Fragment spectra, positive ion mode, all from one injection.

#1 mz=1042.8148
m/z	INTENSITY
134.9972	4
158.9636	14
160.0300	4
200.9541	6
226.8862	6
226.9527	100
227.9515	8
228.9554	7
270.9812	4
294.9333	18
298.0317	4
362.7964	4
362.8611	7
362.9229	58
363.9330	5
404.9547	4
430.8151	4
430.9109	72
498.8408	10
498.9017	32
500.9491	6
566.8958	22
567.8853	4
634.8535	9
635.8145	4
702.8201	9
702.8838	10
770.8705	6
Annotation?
Likely salt cluster ion: C15H11O26F6Na14+. Confidence 0.94. Observed at 11.4 min.

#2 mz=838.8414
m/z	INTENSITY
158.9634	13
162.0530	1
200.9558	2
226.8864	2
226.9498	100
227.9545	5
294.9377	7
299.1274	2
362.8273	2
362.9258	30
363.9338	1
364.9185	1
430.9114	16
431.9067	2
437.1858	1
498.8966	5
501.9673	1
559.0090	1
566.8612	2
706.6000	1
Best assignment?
Likely salt cluster ion: C12H8O20F6Na11+. Confidence 0.89. Observed at 11.5 min.

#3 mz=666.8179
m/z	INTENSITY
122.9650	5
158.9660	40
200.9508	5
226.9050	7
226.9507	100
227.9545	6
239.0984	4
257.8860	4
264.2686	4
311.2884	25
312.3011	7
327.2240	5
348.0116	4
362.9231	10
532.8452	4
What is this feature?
Likely inorganic or metal-containing ion. Confidence 0.80. Observed at 11.1 min.

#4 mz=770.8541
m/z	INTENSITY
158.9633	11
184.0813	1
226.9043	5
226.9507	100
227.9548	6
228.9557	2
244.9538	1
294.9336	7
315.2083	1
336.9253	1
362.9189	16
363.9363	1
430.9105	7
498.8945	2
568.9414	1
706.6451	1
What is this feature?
Likely salt cluster ion: C11H7O18F6Na10+. This scan alone may not settle the call. Confidence 0.82. Observed at 11.5 min.

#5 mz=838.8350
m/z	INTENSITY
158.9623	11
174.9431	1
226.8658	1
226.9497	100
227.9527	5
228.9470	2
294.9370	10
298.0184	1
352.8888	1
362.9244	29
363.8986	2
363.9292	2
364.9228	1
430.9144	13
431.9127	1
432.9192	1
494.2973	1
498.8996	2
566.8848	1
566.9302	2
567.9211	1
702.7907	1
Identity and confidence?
Likely salt cluster ion: C12H8O20F6Na11+. Confidence 0.89. Observed at 11.0 min.

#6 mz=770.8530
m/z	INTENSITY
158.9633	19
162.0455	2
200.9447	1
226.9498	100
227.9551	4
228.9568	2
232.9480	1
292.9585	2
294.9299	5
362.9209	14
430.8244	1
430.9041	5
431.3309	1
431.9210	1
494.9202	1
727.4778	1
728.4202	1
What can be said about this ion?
Likely salt cluster ion: C11H7O18F6Na10+. Confidence 0.90. Observed at 11.0 min.

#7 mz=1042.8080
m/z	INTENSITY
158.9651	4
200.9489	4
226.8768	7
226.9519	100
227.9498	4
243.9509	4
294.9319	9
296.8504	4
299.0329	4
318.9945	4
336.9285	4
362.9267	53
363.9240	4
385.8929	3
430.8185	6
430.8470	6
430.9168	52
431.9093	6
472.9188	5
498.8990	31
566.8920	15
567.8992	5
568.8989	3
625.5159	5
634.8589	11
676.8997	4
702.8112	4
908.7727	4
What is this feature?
Likely salt cluster ion: C15H11O26F6Na14+. Confidence 0.94. Observed at 11.0 min.

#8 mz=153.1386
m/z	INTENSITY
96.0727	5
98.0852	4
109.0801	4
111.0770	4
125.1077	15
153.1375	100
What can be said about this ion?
The ion is C9H17N2+. Observed at 11.7 min.

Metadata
Source given for the study: animalia
Instrument: maXis
Preparation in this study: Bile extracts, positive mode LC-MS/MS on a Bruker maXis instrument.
Method: positive mode LC-MS/MS, maXis
Material: bile
Data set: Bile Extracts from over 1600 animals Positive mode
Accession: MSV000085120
